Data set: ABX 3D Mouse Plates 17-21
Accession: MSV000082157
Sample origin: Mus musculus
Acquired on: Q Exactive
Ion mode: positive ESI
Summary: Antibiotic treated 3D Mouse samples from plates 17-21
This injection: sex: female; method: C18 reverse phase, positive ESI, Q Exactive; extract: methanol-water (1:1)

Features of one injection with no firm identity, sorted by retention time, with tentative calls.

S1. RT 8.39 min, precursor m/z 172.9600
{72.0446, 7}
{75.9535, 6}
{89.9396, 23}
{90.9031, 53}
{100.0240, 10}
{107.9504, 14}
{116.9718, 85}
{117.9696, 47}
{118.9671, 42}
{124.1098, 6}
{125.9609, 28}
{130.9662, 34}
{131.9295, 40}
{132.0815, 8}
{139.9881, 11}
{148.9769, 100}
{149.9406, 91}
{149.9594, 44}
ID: Reads as inorganic or metal-containing ion.

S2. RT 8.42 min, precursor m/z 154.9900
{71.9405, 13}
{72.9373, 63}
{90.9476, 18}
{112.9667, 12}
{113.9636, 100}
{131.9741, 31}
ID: Reads as inorganic or metal-containing ion.

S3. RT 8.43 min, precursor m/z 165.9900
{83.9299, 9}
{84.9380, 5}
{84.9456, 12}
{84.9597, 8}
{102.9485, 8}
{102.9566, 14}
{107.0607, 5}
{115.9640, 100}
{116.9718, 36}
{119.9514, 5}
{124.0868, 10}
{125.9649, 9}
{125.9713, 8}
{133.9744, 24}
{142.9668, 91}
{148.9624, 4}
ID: Reads as inorganic or metal-containing ion.

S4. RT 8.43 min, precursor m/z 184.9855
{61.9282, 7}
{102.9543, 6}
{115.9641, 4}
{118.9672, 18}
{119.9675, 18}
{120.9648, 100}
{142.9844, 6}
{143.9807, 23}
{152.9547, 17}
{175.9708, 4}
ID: Reads as inorganic or metal-containing ion.

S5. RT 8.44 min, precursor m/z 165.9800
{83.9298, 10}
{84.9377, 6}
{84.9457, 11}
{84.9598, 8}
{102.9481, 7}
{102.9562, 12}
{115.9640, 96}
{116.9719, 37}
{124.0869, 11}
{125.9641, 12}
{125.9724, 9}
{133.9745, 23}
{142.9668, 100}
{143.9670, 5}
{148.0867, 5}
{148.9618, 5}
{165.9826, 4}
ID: Reads as inorganic or metal-containing ion.

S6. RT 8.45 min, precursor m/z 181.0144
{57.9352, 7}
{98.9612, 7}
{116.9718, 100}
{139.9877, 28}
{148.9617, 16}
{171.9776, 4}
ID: Reads as inorganic or metal-containing ion.

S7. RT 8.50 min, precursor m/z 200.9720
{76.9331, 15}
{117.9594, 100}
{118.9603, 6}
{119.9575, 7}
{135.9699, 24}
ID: Reads as inorganic or metal-containing ion.

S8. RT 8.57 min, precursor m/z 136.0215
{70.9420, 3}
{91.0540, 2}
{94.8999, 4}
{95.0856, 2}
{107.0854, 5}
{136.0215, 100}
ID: Reads as inorganic or metal-containing ion. This scan alone may not settle the call.
